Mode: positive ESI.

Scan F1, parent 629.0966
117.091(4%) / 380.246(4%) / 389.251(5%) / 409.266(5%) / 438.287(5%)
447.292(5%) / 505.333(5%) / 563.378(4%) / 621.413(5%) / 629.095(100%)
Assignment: Likely inorganic or metal-containing ion. This scan alone may not settle the call. RT = 661 s

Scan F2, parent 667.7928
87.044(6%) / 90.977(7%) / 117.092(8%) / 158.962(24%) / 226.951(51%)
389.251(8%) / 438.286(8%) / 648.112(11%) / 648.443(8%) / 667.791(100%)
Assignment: By mass alone: 117.092 C6H13O2+, 87.044 C4H7O2+. No formula scored well. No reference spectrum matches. RT = 687 s

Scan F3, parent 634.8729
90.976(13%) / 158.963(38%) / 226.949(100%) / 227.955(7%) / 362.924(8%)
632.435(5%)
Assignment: Likely inorganic or metal-containing ion. RT = 690 s

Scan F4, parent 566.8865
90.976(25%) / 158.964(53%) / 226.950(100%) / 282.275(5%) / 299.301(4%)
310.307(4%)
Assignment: Likely inorganic or metal-containing ion. RT = 691 s

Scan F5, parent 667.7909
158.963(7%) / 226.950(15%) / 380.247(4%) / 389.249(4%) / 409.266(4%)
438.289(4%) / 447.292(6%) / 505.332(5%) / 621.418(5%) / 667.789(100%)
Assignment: No formula scored well. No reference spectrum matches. RT = 692 s

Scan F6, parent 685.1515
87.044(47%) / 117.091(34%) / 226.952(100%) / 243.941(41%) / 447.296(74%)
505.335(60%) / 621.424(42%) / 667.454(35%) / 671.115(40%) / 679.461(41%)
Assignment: By mass alone: 117.091 C6H13O2+, 87.044 C4H7O2+. No formula scored well. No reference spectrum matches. RT = 707 s

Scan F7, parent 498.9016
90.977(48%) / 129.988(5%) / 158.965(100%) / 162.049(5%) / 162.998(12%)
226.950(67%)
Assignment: Likely salt cluster ion: C7H3O10F6Na6+. RT = 710 s

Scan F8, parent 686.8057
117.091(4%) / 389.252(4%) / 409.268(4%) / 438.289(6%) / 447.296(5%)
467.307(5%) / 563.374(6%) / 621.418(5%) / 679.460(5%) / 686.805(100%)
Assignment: Likely inorganic or metal-containing ion. This scan alone may not settle the call. RT = 715 s

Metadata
Source: Mus musculus
Acquired on: maXis
Preparation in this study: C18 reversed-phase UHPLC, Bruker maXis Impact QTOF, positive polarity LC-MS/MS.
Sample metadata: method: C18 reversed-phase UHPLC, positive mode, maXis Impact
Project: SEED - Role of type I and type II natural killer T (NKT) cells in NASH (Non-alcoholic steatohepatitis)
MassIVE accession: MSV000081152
